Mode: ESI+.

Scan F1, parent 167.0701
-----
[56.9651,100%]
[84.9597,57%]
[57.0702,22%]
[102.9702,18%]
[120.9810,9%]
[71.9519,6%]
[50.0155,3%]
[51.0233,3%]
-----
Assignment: Likely formula C9H10O3 ([M+H]+, ion C9H11O3+). Much of the strong signal is not assigned to this ion. Elutes at 8.3 min.

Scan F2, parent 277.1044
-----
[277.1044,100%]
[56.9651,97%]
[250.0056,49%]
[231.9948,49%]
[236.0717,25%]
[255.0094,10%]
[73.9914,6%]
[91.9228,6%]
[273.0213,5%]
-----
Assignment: The ion is C13H18NaO5+. This ion alone may not settle the call. Much of the strong signal is not assigned to this ion. Elutes at 8.4 min.

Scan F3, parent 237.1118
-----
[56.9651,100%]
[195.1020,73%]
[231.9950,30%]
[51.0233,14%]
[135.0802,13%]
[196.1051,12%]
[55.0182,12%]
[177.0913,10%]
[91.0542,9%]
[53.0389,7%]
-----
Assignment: Likely formula C13H16O4 ([M+H]+, ion C13H17O4+). Much of the strong signal is not assigned to this ion. Elutes at 8.4 min.

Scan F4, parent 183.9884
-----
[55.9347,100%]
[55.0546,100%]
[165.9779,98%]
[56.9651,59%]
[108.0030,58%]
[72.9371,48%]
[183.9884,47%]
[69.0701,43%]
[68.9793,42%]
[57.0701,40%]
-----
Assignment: The ion is C7H6NOS2+. A better scan would help confirm this. Elutes at 8.4 min.

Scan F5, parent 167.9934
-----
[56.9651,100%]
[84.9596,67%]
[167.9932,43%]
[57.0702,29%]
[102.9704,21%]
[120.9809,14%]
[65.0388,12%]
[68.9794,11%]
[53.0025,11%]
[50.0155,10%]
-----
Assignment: Likely metal adduct ion. Estimated probability 0.57. Elutes at 8.4 min.

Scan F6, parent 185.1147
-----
[55.0545,100%] "C4H7+"
[56.9651,69%]
[69.0701,52%] "C5H9+"
[57.0703,30%] "C4H9+"
[185.1154,27%] "C8H18NaO3+ precursor"
[165.9777,26%]
[84.9597,20%]
[55.0181,17%] "C3H3O+"
[55.9349,17%]
[57.9351,15%]
-----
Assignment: Ion formula probably C8H18NaO3+. A better scan would help confirm this. Estimated probability 0.74. Elutes at 8.5 min.

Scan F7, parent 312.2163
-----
[85.0283,100%] "C4H5O2+"
[312.2153,42%] "C17H30NO4+ precursor"
[60.0810,15%] "C3H10N+"
[67.0544,5%] "C5H7+"
[57.0339,5%] "C3H5O+"
[81.0699,4%] "C6H9+"
[266.9426,4%]
[253.1404,3%]
[123.8626,3%]
-----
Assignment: The ion is C17H30NO4+. Likely class: Fatty Acyls. Estimated probability 1.00. Elutes at 8.6 min.

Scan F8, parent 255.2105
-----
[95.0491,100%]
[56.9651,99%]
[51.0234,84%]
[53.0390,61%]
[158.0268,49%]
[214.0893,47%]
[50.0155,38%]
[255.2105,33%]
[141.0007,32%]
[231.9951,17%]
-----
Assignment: The ion is C19H27+. This ion alone may not settle the call. Much of the strong signal is not assigned to this ion. Elutes at 8.7 min.

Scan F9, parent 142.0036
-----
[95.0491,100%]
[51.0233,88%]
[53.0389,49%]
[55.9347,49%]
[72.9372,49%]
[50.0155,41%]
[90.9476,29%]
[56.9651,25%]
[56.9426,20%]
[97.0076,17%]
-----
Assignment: The ion is C6H5O2S+. What was isolated is the M+1 isotope of that ion. Elutes at 8.8 min.

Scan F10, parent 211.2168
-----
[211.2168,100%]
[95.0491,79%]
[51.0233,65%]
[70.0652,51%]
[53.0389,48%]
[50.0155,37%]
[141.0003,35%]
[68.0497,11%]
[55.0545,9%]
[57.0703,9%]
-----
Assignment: Low-mass fragments fit 70.0652 C4H8N+, 68.0497 C4H6N+, 57.0703 C4H9+, 55.0545 C4H7+, 53.0389 C4H5+. Often a marker: 70.0652 (proline immonium); isomers are possible. Elutes at 8.9 min.

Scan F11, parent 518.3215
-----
[104.1068,100%] "C5H14NO+"
[518.3229,44%] "C24H50NNaO7P+ precursor"
[86.0963,29%] "C5H12N+"
[56.9650,17%]
[60.0811,15%] "C3H10N+"
[440.2415,9%]
[350.0689,8%]
[215.8815,8%]
[61.9992,7%]
[53.0149,5%]
-----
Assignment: A weak lead: LPC 16:0, C24H50NO7P, [M+Na]+. Estimated probability 0.70. Elutes at 9.0 min.

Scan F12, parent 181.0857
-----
[181.0858,100%] "C10H13O3+ precursor"
[56.9651,32%]
[65.0387,25%] "C5H5+"
[163.0753,18%] "C10H11O2+ (H2O lost)"
[139.0389,15%] "C7H7O3+ (C3H6 lost)"
[153.0547,14%] "C8H9O3+ (C2H4 lost)"
[95.0492,12%] "C6H7O+ (C4H6O2 lost)"
[71.0491,11%] "C4H7O+"
[53.0026,11%] "C3HO+"
[67.0544,11%] "C5H7+"
-----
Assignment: The ion is C10H13O3+. May be an in-source fragment. Estimated probability 1.00. Elutes at 9.0 min.

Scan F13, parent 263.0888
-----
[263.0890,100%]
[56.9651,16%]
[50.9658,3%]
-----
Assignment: The ion is C12H16NaO5+. This ion alone may not settle the call. Elutes at 9.0 min.

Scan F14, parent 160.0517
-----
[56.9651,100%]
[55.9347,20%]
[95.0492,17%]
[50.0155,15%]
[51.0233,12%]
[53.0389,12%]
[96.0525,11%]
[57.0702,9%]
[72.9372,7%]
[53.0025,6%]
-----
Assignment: Low-mass fragments fit 95.0492 C6H7O+, 57.0702 C4H9+, 53.0389 C4H5+, 51.0233 C4H3+. Elutes at 9.0 min.

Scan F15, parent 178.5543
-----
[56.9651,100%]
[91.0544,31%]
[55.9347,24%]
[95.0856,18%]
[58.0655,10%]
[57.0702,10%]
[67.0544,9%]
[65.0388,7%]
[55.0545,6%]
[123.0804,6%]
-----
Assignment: Unassigned. Elutes at 9.1 min.

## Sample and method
Organism: Homo sapiens
Acquired on: Q Exactive
Material: plasma
Clinical group: first episode psychosis
Title: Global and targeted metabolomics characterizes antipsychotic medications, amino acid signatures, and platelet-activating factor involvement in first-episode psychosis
